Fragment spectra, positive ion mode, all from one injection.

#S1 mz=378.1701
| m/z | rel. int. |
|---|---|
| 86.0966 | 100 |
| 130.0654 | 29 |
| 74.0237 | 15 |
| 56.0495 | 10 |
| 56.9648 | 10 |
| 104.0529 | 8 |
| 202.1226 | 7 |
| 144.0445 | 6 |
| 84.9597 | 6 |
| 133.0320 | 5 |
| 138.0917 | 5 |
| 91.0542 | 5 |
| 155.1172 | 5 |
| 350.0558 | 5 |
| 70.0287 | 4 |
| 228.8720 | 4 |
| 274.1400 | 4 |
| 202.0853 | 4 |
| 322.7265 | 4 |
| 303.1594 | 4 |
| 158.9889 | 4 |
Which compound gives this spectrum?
[M+H]+ of C15H27N3O6S; a weak lead is Asp-Leu-Met, CSCCC(NC(=O)C(CC(C)C)NC(=O)C(N)CC(=O)O)C(=O)O or something close to it. This scan alone may not settle the call. Energy setting: 60.
Structure candidates for C15H27N3O6S [M+H]+, most likely first: 0.15 Asp-Leu-Met, CSCCC(NC(=O)C(CC(C)C)NC(=O)C(N)CC(=O)O)C(=O)O | 0.04 Asp-Ile-Met, CCC(C)C(NC(=O)C(N)CC(=O)O)C(=O)NC(CCSC)C(=O)O | 0.81 not listed
Annotated peaks: 274.1400: C11H20N3O5+ | 202.1226: C13H16NO+ | 155.1172: C8H15N2O+ | 144.0445: C9H6NO+ | 138.0917: C8H12NO+ | 133.0320: C5H9O2S+ | 130.0654: C9H8N+ | 104.0529: C4H10NS+ | 91.0542: C7H7+ | 86.0966: C5H12N+ | 74.0237: C2H4NO2+ | 70.0287: C3H4NO+ | 56.0495: C3H6N+

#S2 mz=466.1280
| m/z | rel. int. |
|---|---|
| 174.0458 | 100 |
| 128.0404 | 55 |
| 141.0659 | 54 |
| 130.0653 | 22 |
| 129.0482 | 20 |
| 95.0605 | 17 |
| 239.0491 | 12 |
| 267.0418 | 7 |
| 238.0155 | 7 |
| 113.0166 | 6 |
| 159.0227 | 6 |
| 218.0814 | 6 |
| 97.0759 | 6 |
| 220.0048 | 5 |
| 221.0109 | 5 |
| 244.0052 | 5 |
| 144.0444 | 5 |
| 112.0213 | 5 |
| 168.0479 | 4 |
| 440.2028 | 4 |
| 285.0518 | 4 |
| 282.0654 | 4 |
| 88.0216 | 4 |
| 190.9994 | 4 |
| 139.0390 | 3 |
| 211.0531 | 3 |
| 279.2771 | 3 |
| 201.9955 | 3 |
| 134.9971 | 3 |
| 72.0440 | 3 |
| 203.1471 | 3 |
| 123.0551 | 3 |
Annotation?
Tentative formulas, best first: C20H24N3O8S+, score 0.62. Top candidate: [M+H]+ of C20H23N3O8S. If C20H24N3O8S+: peaks explained: 218.0814 C12H12NO3+, 168.0479 C8H10NOS+, 144.0444 C9H6NO+, 141.0659 C6H9N2O2+, 130.0653 C9H8N+, 129.0482 C5H9N2S+, 113.0166 C4H5N2S+, 112.0213 C5H6NS+, 97.0759 C5H9N2+, 95.0605 C5H7N2+. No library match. Energy setting: 60.

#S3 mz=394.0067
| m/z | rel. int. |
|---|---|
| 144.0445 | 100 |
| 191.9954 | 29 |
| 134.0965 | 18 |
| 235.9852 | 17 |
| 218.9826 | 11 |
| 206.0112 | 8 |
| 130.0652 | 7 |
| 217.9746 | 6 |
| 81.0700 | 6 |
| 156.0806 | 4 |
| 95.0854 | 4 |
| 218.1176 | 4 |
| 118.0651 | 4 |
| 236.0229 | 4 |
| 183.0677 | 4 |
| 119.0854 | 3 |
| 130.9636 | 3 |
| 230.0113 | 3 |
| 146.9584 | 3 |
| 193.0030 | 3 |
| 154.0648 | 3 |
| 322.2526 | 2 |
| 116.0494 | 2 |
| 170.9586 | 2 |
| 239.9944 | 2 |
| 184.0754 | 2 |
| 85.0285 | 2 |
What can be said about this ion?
Low-mass fragments fit 134.0965 C9H12N+, 130.0652 C9H8N+, 81.0700 C6H9+. Tentative formulas, best first: C10H15NNaO10P2+, score 0.50. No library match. Energy setting: 50.

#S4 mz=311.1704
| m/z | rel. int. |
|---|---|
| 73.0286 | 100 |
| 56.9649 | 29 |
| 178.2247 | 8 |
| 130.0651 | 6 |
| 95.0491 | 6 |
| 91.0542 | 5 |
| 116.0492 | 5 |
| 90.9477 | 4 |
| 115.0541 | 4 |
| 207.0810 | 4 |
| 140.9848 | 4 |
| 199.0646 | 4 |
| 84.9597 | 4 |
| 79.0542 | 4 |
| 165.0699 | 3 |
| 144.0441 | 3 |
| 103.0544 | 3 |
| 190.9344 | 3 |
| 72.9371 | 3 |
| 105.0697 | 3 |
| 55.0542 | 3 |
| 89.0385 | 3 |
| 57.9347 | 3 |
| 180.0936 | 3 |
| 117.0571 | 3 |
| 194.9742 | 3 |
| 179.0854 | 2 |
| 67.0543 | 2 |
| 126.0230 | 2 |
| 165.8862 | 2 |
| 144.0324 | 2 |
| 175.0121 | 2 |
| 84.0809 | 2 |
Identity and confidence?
C13H27O8+; most likely C13H26O8 as [M+H]+. No structure assigned. Energy setting: 80.
Structure candidates for C13H26O8 [M+H]+, most likely first: 0.35 O=COCCOCCOCCOCCOCCOCCO | 0.65 not listed
Annotated peaks: 95.0491: C6H7O+ | 91.0542: C7H7+ | 73.0286: C3H5O2+

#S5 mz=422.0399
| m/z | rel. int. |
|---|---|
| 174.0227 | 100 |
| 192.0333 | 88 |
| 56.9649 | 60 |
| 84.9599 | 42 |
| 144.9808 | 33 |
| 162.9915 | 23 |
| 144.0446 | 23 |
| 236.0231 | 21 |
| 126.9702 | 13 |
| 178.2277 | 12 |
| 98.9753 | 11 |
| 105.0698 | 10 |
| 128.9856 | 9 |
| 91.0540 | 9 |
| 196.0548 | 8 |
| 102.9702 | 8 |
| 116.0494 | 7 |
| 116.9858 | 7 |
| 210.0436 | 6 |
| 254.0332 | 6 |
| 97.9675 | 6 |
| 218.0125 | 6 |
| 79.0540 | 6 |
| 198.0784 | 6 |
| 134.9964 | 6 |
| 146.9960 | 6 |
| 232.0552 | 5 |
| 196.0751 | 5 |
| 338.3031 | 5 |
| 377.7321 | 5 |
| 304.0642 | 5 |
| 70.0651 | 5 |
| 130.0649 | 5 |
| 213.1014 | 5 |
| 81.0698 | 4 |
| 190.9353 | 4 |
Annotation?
Low-mass fragments fit 116.0494 C8H6N+, 105.0698 C8H9+, 91.0540 C7H7+, 79.0540 C6H7+. No confident formula. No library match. Energy setting: 80.

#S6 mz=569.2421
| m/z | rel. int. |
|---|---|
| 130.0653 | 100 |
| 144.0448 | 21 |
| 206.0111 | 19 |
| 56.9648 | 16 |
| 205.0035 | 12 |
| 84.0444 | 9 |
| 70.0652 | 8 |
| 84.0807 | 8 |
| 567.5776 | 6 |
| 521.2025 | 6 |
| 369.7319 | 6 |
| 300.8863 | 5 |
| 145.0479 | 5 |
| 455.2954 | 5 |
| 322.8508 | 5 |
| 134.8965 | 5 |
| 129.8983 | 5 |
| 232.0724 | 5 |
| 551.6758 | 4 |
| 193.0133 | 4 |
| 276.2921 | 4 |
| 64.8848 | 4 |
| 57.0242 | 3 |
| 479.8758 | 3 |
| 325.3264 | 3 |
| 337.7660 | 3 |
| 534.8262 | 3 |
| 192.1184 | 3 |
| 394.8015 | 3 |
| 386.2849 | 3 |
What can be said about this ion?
Low-mass fragments fit 130.0653 C9H8N+, 84.0807 C5H10N+, 84.0444 C4H6NO+, 70.0652 C4H8N+. Often a marker: 130.0653 (indole methylene); isomers are possible. No confident formula. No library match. Energy setting: 80.

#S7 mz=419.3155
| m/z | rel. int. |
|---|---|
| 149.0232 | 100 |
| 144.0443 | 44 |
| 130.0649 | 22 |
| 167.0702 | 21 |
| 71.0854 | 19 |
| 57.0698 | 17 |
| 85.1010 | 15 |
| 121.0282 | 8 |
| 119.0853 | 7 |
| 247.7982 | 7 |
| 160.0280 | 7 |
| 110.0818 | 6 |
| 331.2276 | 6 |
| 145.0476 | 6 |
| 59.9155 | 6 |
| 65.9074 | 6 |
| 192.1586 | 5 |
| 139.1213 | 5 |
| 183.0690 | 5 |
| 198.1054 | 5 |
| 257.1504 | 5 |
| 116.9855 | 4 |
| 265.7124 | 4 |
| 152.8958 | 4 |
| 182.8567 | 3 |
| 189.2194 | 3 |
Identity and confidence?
C26H43O4+; most likely C26H42O4 as [M+H]+. No structure assigned. Energy setting: 50.
Structure candidates for C26H42O4 [M+H]+, most likely first: 0.09 Diisononyl phthalate, CC(C)CCCCCCOC(=O)c1ccccc1C(=O)OCCCCCCC(C)C | 0.06 Octyl decyl phthalate, CCCCCCCCCCOC(=O)c1ccccc1C(=O)OCCCCCCCC | 0.06 Dinonyl phthalate, CCCCCCCCCOC(=O)c1ccccc1C(=O)OCCCCCCCCC | 0.04 2-octadecoxycarbonylbenzoic acid, CCCCCCCCCCCCCCCCCCOC(=O)c1ccccc1C(=O)O | 0.03 bis(4,6-dimethylheptyl) benzene-1,2-dicarboxylate, CC(C)CC(C)CCCOC(=O)c1ccccc1C(=O)OCCCC(C)CC(C)C | 0.72 not listed
Annotated peaks: 331.2276: C21H31O3+ | 167.0702: C9H11O3+ | 149.0232: C8H5O3+ | 121.0282: C7H5O2+ | 119.0853: C9H11+ | 85.1010: C6H13+ | 71.0854: C5H11+ | 57.0698: C4H9+

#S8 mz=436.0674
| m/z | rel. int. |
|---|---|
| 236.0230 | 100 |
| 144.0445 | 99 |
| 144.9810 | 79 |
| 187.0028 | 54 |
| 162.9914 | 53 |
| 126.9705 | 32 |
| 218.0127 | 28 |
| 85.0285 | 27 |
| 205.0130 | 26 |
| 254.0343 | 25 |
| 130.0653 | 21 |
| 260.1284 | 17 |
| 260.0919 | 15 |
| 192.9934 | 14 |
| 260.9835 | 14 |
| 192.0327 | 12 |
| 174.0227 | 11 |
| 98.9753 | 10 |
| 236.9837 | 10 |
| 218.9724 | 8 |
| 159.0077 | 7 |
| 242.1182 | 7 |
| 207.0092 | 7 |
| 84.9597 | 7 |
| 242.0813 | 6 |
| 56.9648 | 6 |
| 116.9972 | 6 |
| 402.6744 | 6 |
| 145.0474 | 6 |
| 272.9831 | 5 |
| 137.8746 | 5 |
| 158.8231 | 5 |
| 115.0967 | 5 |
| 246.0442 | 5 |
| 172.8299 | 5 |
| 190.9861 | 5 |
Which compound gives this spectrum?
Low-mass fragments fit 130.0653 C9H8N+, 85.0285 C4H5O2+. Often a marker: 130.0653 (indole methylene); isomers are possible. Tentative formulas, best first: C17H19NNaO9S+, score 0.17. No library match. Energy setting: 50.

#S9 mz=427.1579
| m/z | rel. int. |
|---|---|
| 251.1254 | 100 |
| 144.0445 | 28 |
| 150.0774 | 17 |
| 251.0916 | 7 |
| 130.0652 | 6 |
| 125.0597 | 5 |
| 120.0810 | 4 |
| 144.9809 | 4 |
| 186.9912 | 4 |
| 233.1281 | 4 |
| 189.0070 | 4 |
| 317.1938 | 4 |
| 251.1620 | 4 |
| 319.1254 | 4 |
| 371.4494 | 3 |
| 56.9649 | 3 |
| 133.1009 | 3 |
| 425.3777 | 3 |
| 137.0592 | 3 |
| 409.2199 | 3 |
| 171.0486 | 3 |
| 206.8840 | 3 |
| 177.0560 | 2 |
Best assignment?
C18H28NaO10+; most likely C18H28O10 as [M+Na]+. No structure assigned. This scan alone may not settle the call. Energy setting: 40.
Annotated peaks: 251.1254: C12H20NaO4+ | 251.0916: C13H15O5+ | 125.0597: C7H9O2+

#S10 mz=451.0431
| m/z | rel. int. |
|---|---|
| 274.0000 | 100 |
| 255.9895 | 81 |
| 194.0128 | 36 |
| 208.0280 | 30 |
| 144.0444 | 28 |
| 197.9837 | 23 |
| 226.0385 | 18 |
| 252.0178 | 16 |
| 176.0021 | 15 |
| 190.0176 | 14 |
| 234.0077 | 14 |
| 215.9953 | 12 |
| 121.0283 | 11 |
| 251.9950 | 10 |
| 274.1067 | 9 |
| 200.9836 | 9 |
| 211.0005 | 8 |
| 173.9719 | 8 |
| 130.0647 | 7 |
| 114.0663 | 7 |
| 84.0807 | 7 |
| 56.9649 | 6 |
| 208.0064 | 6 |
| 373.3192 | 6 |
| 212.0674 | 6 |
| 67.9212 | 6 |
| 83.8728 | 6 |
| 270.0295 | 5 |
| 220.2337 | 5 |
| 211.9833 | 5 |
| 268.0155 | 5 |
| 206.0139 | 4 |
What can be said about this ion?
Low-mass fragments fit 121.0283 C7H5O2+, 114.0663 C4H8N3O+, 84.0807 C5H10N+. No confident formula. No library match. Energy setting: 50.

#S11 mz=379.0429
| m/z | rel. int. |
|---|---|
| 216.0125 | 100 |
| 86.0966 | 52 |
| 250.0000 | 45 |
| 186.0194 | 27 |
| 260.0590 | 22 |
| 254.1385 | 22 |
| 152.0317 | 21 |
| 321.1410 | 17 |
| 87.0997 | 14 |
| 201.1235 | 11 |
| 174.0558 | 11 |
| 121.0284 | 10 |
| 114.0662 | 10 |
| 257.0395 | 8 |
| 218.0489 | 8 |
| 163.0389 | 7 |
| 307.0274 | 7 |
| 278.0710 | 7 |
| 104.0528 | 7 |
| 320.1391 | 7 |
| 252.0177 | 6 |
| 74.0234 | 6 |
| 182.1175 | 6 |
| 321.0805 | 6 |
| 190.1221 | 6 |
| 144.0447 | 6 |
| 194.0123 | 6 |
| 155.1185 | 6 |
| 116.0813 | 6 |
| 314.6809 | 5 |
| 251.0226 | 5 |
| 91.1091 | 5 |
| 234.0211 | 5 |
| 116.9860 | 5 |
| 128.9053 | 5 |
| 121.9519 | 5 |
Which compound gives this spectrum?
Ion formula probably C11H20N2NaO5S3+. Class: Carboxylic acids and derivatives. Energy setting: 40.
Structure candidates for C11H20N2O5S3 [M+Na]+, most likely first: 0.08 CC(=O)NC(CSC(=S)NCC(O)CCS(C)=O)C(=O)O (in silico) | 0.03 CC(=O)NC(CSC(=S)NCCC(O)CS(C)=O)C(=O)O (in silico) | 0.89 not listed
Annotated peaks: 260.0590: C10H14NO5S+ | 257.0395: C8H14N2NaO2S2+ | 250.0000: C6H13NNaO2S3+ | 218.0489: C8H12NO4S+ | 216.0125: C6H11NNaO2S2+ | 201.1235: C9H17N2O3+ | 194.0123: C5H8NO5S+ | 182.1175: C10H16NO2+ | 163.0389: C9H7O3+ | 155.1185: C8H15N2O+ | 152.0317: C5H7NNaO3+ | 121.0284: C7H5O2+ | 104.0528: C4H10NS+ | 86.0966: C5H12N+ | 74.0234: C2H4NO2+

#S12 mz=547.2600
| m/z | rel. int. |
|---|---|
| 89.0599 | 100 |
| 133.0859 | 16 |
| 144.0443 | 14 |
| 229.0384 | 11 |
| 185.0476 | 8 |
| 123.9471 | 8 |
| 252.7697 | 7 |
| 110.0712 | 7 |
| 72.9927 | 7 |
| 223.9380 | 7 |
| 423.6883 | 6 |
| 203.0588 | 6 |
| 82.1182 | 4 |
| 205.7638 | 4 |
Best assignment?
Low-mass fragments fit 144.0443 C9H6NO+, 133.0859 C6H13O3+, 110.0712 C5H8N3+, 89.0599 C4H9O2+. Often a marker: 133.0859 (polyethylene glycol unit), 89.0599 (polyethylene glycol unit); isomers are possible. No confident formula. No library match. Energy setting: 50.

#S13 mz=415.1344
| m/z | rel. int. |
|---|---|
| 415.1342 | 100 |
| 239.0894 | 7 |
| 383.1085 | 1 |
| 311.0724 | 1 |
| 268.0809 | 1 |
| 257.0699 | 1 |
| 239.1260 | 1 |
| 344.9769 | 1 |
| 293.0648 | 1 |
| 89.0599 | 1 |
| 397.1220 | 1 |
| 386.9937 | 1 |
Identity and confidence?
Losses from the precursor: CH4O to 383.1085. Low-mass fragments fit 89.0599 C4H9O2+. No confident formula. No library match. Energy setting: 20.

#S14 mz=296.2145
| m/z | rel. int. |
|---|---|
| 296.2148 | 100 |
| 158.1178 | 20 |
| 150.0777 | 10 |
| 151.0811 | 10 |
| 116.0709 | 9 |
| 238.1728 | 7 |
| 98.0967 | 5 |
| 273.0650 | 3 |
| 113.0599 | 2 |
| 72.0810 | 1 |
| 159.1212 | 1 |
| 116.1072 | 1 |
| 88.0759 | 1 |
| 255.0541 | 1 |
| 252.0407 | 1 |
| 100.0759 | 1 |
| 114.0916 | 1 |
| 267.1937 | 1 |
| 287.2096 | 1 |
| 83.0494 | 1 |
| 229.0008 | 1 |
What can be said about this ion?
Low-mass fragments fit 98.0967 C6H12N+, 72.0810 C4H10N+. No confident formula. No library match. Energy setting: 20.

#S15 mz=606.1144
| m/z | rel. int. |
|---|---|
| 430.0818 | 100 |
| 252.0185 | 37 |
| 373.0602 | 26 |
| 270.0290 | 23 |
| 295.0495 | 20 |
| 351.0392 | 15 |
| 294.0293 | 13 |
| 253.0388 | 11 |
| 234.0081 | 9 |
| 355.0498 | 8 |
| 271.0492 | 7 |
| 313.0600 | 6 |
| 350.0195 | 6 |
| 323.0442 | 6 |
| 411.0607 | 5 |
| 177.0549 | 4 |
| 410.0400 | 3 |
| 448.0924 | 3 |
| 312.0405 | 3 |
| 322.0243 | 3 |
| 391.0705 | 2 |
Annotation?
Losses from the precursor: C6H8O6 to 430.0818. Tentative formulas, best first: C23H30NO14P2+, score 0.22. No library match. Energy setting: 25.

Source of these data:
Species named by the depositors: Homo sapiens
Project: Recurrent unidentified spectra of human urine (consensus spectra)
